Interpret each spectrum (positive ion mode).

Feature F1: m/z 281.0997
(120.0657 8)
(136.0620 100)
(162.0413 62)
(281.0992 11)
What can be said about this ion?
[M+H]+ of C10H12N6O4; best candidate, uncertain: 3-hydroxy-2-(7H-purin-6-ylcarbamoylamino)butanoic acid, CC(O)C(NC(=O)Nc1ncnc2nc[nH]c12)C(=O)O. Eluted at 1.7 min.
Candidates for C10H12N6O4 [M+H]+, with the chance of each: 3-hydroxy-2-(7H-purin-6-ylcarbamoylamino)butanoic acid, CC(O)C(NC(=O)Nc1ncnc2nc[nH]c12)C(=O)O (0.66); none of these (0.34)
Peak formulas, by exact mass: m/z 120.0657 C4H10NO3+; m/z 136.0620 C5H6N5+; m/z 162.0413 C6H4N5O+; m/z 281.0992 C10H13N6O4+ precursor

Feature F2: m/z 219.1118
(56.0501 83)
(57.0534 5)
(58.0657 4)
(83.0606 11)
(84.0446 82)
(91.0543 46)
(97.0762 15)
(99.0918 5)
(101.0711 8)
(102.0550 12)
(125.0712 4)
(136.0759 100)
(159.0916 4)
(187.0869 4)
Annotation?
Likely formula C12H14N2O2 ([M+H]+, ion C12H15N2O2+). Eluted at 1.7 min.
Peak formulas, by exact mass: m/z 56.0501 C3H6N+; m/z 83.0606 C4H7N2+; m/z 84.0446 C4H6NO+; m/z 91.0543 C7H7+; m/z 97.0762 C5H9N2+; m/z 99.0918 C5H11N2+; m/z 101.0711 C4H9N2O+; m/z 102.0550 C4H8NO2+; m/z 125.0712 C6H9N2O+ (C6H6O lost); m/z 136.0759 C8H10NO+ (C4H5NO lost)

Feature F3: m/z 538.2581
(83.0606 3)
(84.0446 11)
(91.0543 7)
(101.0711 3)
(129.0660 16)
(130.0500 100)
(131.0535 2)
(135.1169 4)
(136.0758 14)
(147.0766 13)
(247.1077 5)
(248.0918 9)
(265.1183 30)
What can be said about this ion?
Low-mass fragments fit 147.0766 C5H11N2O3+, 130.0500 C5H8NO3+, 129.0660 C5H9N2O2+, 91.0543 C7H7+, 84.0446 C4H6NO+. Candidate ion formulas, none certain: C26H40N3O7S+, score 0.10. Eluted at 1.7 min.

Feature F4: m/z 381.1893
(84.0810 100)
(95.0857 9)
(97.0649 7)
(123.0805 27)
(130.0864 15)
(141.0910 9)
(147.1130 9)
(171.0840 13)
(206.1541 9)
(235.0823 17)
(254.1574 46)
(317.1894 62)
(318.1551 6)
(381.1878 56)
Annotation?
Low-mass fragments fit 147.1130 C6H15N2O2+, 95.0857 C7H11+, 84.0810 C5H10N+. Eluted at 1.8 min.

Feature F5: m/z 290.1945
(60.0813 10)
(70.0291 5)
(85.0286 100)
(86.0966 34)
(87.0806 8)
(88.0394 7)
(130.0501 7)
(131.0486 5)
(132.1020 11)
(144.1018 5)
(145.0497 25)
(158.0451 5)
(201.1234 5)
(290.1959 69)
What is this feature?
Tentatively the lipid CAR 7:0;O (C14H27NO5, [M+H]+). Eluted at 1.8 min.
Peak formulas, by exact mass: m/z 60.0813 C3H10N+; m/z 70.0291 C3H4NO+; m/z 85.0286 C4H5O2+; m/z 86.0966 C5H12N+; m/z 87.0806 C5H11O+; m/z 88.0394 C3H6NO2+; m/z 130.0501 C5H8NO3+; m/z 131.0486 C9H7O+; m/z 132.1020 C6H14NO2+; m/z 144.1018 C7H14NO2+; m/z 145.0497 C6H9O4+; m/z 158.0451 C6H8NO4+; m/z 290.1959 C14H28NO5+ precursor

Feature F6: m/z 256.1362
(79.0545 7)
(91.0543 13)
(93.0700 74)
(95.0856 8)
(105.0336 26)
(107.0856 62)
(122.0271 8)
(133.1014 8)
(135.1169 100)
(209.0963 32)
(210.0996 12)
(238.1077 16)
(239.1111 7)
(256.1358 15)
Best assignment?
Ion formula probably C13H22NO2S+. Eluted at 1.8 min.
Peak formulas, by exact mass: m/z 79.0545 C6H7+; m/z 91.0543 C7H7+; m/z 93.0700 C7H9+; m/z 95.0856 C7H11+; m/z 105.0336 C7H5O+; m/z 107.0856 C8H11+; m/z 122.0271 C3H8NO2S+; m/z 133.1014 C10H13+; m/z 135.1169 C10H15+; m/z 256.1358 C13H22NO2S+ precursor

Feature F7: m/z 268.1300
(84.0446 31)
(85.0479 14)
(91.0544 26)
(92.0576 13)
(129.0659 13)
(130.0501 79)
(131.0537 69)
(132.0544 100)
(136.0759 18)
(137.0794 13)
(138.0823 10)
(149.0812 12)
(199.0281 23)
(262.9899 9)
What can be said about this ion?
Low-mass fragments fit 130.0501 C5H8NO3+, 129.0659 C5H9N2O2+, 91.0544 C7H7+, 84.0446 C4H6NO+. Eluted at 1.8 min.

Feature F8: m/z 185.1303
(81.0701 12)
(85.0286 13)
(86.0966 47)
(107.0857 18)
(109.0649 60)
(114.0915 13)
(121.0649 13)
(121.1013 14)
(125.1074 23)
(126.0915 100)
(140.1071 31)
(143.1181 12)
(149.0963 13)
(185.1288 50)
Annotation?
Likely formula C9H16N2O2 ([M+H]+, ion C9H17N2O2+). Eluted at 1.8 min.
Peak formulas, by exact mass: m/z 81.0701 C6H9+; m/z 85.0286 C4H5O2+; m/z 86.0966 C5H12N+ (C4H5NO2 lost); m/z 107.0857 C8H11+ (CH6N2O2 lost); m/z 109.0649 C7H9O+ (C2H8N2O lost); m/z 114.0915 C6H12NO+ (C3H5NO lost); m/z 121.0649 C8H9O+ (CH8N2O lost); m/z 125.1074 C7H13N2+ (C2H4O2 lost); m/z 126.0915 C7H12NO+ (C2H5NO lost); m/z 140.1071 C8H14NO+ (CH3NO lost); m/z 143.1181 C7H15N2O+ (C2H2O lost); m/z 185.1288 C9H17N2O2+ precursor

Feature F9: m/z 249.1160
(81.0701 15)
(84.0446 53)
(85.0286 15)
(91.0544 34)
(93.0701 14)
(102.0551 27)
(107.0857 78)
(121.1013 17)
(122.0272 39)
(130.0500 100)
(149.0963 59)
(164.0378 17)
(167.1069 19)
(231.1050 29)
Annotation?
Neutral losses: H2O to 231.1050. Low-mass fragments fit 121.1013 C9H13+, 107.0857 C8H11+, 93.0701 C7H9+, 91.0544 C7H7+, 85.0286 C4H5O2+, 81.0701 C6H9+. Eluted at 1.8 min.

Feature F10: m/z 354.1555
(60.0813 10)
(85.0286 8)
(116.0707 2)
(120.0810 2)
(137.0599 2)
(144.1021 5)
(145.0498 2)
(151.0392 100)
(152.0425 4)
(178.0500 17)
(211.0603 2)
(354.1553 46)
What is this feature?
Likely formula C17H23NO7 ([M+H]+, ion C17H24NO7+). Eluted at 1.8 min.
Candidates for C17H23NO7 [M+H]+, with the chance of each: COc1cc(C(=O)CC(=O)OC(CC(=O)[O-])C[N+](C)(C)C)ccc1O (in silico) (0.19); none of these (0.81)
Peak formulas, by exact mass: m/z 60.0813 C3H10N+; m/z 85.0286 C4H5O2+; m/z 144.1021 C7H14NO2+; m/z 151.0392 C8H7O3+; m/z 178.0500 C9H8NO3+; m/z 354.1553 C17H24NO7+ precursor

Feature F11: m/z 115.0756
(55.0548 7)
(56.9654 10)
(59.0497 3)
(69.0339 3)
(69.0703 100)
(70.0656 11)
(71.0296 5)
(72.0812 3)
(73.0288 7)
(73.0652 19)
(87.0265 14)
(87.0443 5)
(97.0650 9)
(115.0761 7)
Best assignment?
Neutral losses: C2H2O to 73.0652, CH2O2 to 69.0703. Low-mass fragments fit 73.0652 C4H9O+, 73.0288 C3H5O2+, 70.0656 C4H8N+, 69.0703 C5H9+, 55.0548 C4H7+. Eluted at 1.9 min.

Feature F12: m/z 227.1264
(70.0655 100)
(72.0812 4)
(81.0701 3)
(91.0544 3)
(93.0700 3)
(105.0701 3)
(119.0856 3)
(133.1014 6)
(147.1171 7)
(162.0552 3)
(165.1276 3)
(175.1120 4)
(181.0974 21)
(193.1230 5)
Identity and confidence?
Low-mass fragments fit 147.1171 C11H15+, 133.1014 C10H13+, 70.0655 C4H8N+. Eluted at 1.9 min.

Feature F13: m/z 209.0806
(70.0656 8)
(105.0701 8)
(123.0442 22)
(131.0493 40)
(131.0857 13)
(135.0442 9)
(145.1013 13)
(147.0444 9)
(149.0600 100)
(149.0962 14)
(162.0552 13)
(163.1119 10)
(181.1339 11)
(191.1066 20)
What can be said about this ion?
Ion formula probably C11H13O4+. This scan alone may not settle the call. Eluted at 1.9 min.
Peak formulas, by exact mass: m/z 105.0701 C8H9+; m/z 123.0442 C7H7O2+ (C4H6O2 lost); m/z 131.0493 C9H7O+ (C2H6O3 lost); m/z 131.0857 C10H11+ (CH2O4 lost); m/z 135.0442 C8H7O2+ (C3H6O2 lost); m/z 147.0444 C9H7O2+ (C2H6O2 lost); m/z 149.0600 C9H9O2+ (C2H4O2 lost)

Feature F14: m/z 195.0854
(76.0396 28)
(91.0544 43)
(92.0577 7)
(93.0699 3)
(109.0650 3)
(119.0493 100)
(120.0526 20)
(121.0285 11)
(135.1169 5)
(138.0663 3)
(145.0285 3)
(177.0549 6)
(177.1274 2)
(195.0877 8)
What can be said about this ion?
Composition C10H12NO3+; not identified further. The selected precursor is its M+1 isotope peak. Eluted at 1.9 min.

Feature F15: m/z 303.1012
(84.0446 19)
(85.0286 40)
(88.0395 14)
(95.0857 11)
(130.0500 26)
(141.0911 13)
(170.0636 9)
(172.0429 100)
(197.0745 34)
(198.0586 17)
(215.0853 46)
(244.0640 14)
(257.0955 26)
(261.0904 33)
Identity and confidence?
Likely formula C12H18N2O5S ([M+H]+, ion C12H19N2O5S+). Class: Carboxylic acids and derivatives. Eluted at 1.9 min.
Peak formulas, by exact mass: m/z 84.0446 C4H6NO+; m/z 85.0286 C4H5O2+; m/z 88.0395 C3H6NO2+; m/z 95.0857 C7H11+; m/z 130.0500 C5H8NO3+; m/z 141.0911 C8H13O2+; m/z 170.0636 C8H12NOS+; m/z 172.0429 C7H10NO2S+; m/z 197.0745 C9H13N2OS+; m/z 198.0586 C9H12NO2S+; m/z 215.0853 C9H15N2O2S+ (C3H4O3 lost); m/z 244.0640 C10H14NO4S+ (C2H5NO lost); m/z 257.0955 C11H17N2O3S+ (CH2O2 lost); m/z 261.0904 C10H17N2O4S+ (C2H2O lost)

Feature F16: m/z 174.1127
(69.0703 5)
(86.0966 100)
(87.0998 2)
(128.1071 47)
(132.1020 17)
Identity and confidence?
Tentatively N-acetyl-l-leucine, CC(=O)NC(CC(C)C)C(=O)O or a related isomer (C8H15NO3, [M+H]+). Class: Carboxylic acids and derivatives. Eluted at 1.9 min.
Candidates for C8H15NO3 [M+H]+, with the chance of each: N-acetyl-l-leucine, CC(=O)NC(CC(C)C)C(=O)O (0.64); N-Acetyl-allo-isoleucine, CCC(C)C(NC(C)=O)C(=O)O (0.06); N-acetyl-d-norleucine, CCCCC(NC(C)=O)C(=O)O (0.06); none of these (0.24)
Peak formulas, by exact mass: m/z 69.0703 C5H9+; m/z 86.0966 C5H12N+ (C3H4O3 lost); m/z 128.1071 C7H14NO+ (CH2O2 lost); m/z 132.1020 C6H14NO2+ (C2H2O lost)

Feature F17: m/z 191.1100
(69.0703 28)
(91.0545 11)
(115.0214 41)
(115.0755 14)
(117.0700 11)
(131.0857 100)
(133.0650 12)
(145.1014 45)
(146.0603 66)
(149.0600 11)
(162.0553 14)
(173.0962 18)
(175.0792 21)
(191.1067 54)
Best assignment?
Low-mass fragments fit 69.0703 C5H9+. Eluted at 1.9 min.

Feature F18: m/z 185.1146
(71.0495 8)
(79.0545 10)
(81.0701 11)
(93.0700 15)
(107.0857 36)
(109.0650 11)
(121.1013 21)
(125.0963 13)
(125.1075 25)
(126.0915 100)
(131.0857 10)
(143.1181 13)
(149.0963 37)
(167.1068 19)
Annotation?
Composition C10H17O3+; not identified further. Eluted at 1.9 min.
Peak formulas, by exact mass: m/z 71.0495 C4H7O+; m/z 79.0545 C6H7+; m/z 81.0701 C6H9+; m/z 93.0700 C7H9+ (C3H8O3 lost); m/z 107.0857 C8H11+ (C2H6O3 lost); m/z 109.0650 C7H9O+ (C3H8O2 lost); m/z 121.1013 C9H13+ (CH2O2 + H2O lost); m/z 125.0963 C8H13O+ (C2H4O2 lost); m/z 131.0857 C10H11+ (3 H2O lost); m/z 149.0963 C10H13O+ (2 H2O lost); m/z 167.1068 C10H15O2+ (H2O lost)

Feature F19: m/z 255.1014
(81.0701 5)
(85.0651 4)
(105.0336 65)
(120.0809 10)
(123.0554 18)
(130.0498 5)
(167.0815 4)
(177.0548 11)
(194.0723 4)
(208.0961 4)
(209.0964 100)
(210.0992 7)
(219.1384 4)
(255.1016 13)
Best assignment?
Neutral losses: CH2O2 to 209.0964, C6H6 to 177.0548. Candidate ion formulas, none certain: C16H15O3+, score 0.89; C8H19N2O5S+, score 0.10. Top candidate: [M+H]+ of C16H14O3. Assuming C16H15O3+: fragments: 209.0964 C15H13O+, 177.0548 C10H9O3+, 105.0336 C7H5O+, 81.0701 C6H9+. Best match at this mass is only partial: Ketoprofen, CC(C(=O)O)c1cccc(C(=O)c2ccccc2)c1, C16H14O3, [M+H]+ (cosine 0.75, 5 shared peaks). Eluted at 1.9 min.

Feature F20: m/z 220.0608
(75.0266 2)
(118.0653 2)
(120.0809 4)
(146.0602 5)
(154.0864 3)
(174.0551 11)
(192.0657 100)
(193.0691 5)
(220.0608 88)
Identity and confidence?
[M+H]+ of C11H9NO4; best candidate, uncertain: 4-hydroxy-8-methoxyquinoline-2-carboxylic acid, COc1cccc2c(O)cc(C(=O)O)nc12. Class: Quinolines and derivatives. Eluted at 1.9 min.
Candidates for C11H9NO4 [M+H]+, with the chance of each: 4-hydroxy-8-methoxyquinoline-2-carboxylic acid, COc1cccc2c(O)cc(C(=O)O)nc12 (0.56); none of these (0.44)
Peak formulas, by exact mass: m/z 120.0809 C8H10N+ (C3O4 lost); m/z 146.0602 C9H8NO+ (C2H2O3 lost); m/z 174.0551 C10H8NO2+ (CH2O2 lost); m/z 192.0657 C10H10NO3+ (CO lost); m/z 220.0608 C11H10NO4+ precursor

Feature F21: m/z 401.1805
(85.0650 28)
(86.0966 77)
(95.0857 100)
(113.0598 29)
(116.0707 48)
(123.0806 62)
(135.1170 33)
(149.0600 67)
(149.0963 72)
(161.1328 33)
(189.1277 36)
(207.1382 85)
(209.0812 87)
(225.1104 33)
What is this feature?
Low-mass fragments fit 161.1328 C12H17+, 135.1170 C10H15+, 116.0707 C5H10NO2+, 95.0857 C7H11+, 86.0966 C5H12N+. Eluted at 1.9 min.

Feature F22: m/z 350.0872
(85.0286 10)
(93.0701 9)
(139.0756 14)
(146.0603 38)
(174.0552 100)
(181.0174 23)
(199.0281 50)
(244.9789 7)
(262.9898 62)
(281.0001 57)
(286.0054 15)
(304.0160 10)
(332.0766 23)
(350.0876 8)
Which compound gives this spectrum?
Likely formula C16H15NO8 ([M+H]+, ion C16H16NO8+). Eluted at 1.9 min.

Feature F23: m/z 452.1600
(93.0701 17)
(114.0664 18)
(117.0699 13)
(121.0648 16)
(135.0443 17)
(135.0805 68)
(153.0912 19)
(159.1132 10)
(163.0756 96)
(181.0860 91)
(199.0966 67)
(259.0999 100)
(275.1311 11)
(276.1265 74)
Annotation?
Ion formula probably C18H30NO10S+. Eluted at 2.0 min.
Peak formulas, by exact mass: m/z 93.0701 C7H9+; m/z 117.0699 C9H9+; m/z 121.0648 C8H9O+; m/z 135.0443 C8H7O2+; m/z 135.0805 C9H11O+; m/z 153.0912 C9H13O2+; m/z 163.0756 C10H11O2+; m/z 181.0860 C10H13O3+; m/z 199.0966 C10H15O4+; m/z 259.0999 C12H19O4S+; m/z 275.1311 C13H23O4S+; m/z 276.1265 C12H22NO4S+

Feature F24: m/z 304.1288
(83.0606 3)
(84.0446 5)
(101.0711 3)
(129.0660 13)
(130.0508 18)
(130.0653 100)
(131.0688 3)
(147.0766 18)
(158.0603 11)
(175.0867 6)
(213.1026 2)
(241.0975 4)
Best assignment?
Likely indol-3-ylacetylglutamine, NC(=O)CCC(NC(=O)Cc1c[nH]c2ccccc12)C(=O)O (C15H17N3O4, [M+H]+). Class: Carboxylic acids and derivatives. Eluted at 2.0 min.
Candidates for C15H17N3O4 [M+H]+, with the chance of each: indol-3-ylacetylglutamine, NC(=O)CCC(NC(=O)Cc1c[nH]c2ccccc12)C(=O)O (0.72); none of these (0.28)
Peak formulas, by exact mass: m/z 84.0446 C4H6NO+; m/z 129.0660 C5H9N2O2+; m/z 130.0508 C5H8NO3+ (piece *C(CCC(N)=O)C(=O)O); m/z 130.0653 C9H8N+ indolylmethyl (quinolinium); m/z 147.0766 C5H11N2O3+ (piece *NC(CCC(N)=O)C(=O)O); m/z 158.0603 C10H8NO+ (piece *C(=O)Cc1c[nH]c2ccccc12); m/z 175.0867 C10H11N2O+ (piece *NC(=O)Cc1c[nH]c2ccccc12); m/z 241.0975 C14H13N2O2+ (CH5NO2 lost)

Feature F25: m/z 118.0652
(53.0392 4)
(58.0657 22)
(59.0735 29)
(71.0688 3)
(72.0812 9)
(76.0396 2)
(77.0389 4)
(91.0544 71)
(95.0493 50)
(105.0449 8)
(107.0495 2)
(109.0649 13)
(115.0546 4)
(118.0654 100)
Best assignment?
Composition C8H8N+; not identified further. Eluted at 2.0 min.

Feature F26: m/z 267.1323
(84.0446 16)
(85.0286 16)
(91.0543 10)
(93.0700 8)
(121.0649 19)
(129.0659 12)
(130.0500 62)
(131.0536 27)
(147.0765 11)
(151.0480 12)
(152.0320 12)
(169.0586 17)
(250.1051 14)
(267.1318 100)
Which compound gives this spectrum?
Tentatively hexanoylglutamine, CCCCCC(=O)NC(CCC(N)=O)C(=O)O or a related isomer (C11H20N2O4, [M+Na]+). Eluted at 2.0 min.
Candidates for C11H20N2O4 [M+Na]+, with the chance of each: hexanoylglutamine, CCCCCC(=O)NC(CCC(N)=O)C(=O)O (0.15); none of these (0.85)
Peak formulas, by exact mass: m/z 84.0446 C4H6NO+; m/z 85.0286 C4H5O2+; m/z 91.0543 C7H7+; m/z 93.0700 C7H9+; m/z 121.0649 C8H9O+; m/z 129.0659 C5H9N2O2+; m/z 130.0500 C5H8NO3+; m/z 147.0765 C5H11N2O3+; m/z 151.0480 C5H8N2NaO2+; m/z 152.0320 C5H7NNaO3+; m/z 169.0586 C5H10N2NaO3+ (C6H10O lost); m/z 250.1051 C11H17NNaO4+ (NH3 lost); m/z 267.1318 C11H20N2NaO4+ precursor

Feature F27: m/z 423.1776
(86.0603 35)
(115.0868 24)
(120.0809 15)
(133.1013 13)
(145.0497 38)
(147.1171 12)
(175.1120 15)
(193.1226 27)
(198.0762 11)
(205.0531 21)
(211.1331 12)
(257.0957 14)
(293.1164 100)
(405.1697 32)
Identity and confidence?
[M+H]+ of C17H30N2O8S; best candidate, uncertain: CC(C)(CO)C(O)C(=O)NCCC(=O)NCCSC(=O)CC(O)CCC(=O)O. Eluted at 2.0 min.
Candidates for C17H30N2O8S [M+H]+, with the chance of each: CC(C)(CO)C(O)C(=O)NCCC(=O)NCCSC(=O)CC(O)CCC(=O)O (0.64); none of these (0.36)
Peak formulas, by exact mass: m/z 86.0603 C4H8NO+; m/z 115.0868 C5H11N2O+; m/z 120.0809 C8H10N+; m/z 133.1013 C10H13+; m/z 145.0497 C6H9O4+; m/z 147.1171 C11H15+; m/z 175.1120 C12H15O+; m/z 193.1226 C12H17O2+; m/z 198.0762 C9H12NO4+; m/z 205.0531 C8H13O4S+; m/z 211.1331 C12H19O3+; m/z 257.0957 C11H17N2O3S+; m/z 293.1164 C11H21N2O5S+; m/z 405.1697 C17H29N2O7S+ (H2O lost)

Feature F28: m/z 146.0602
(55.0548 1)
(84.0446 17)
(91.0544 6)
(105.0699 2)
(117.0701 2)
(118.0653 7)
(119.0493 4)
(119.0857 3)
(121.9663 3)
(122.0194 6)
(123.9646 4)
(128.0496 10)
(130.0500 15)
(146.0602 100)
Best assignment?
Composition C9H8NO+; not identified further. Eluted at 2.0 min.

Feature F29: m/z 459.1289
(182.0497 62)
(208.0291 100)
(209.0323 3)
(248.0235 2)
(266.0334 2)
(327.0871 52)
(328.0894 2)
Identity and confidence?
Likely CSc1nc(NC(=O)NC(C(=O)O)C(C)O)c2ncn(C3OC(CO)C(O)C3O)c2n1 (C16H22N6O8S, [M+H]+). Class: Purine nucleosides. Eluted at 2.0 min.
Candidates for C16H22N6O8S [M+H]+, with the chance of each: CSc1nc(NC(=O)NC(C(=O)O)C(C)O)c2ncn(C3OC(CO)C(O)C3O)c2n1 (0.74); none of these (0.26)
Peak formulas, by exact mass: m/z 182.0497 C6H8N5S+; m/z 208.0291 C7H6N5OS+; m/z 327.0871 C11H15N6O4S+ (piece *n1cnc2c(NC(=O)NC(C(=O)O)C(C)O)nc(SC)nc21)

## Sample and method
Organism or sample type: Homo sapiens
MS platform: Q Exactive
Study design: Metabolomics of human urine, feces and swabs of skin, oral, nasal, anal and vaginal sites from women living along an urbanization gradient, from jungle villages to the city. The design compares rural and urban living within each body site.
Sample metadata: clinical group: healthy; method: C18 positive ESI, Q Exactive; material: urine; extract: methanol
Project: Amerindians UrbanizationGradient
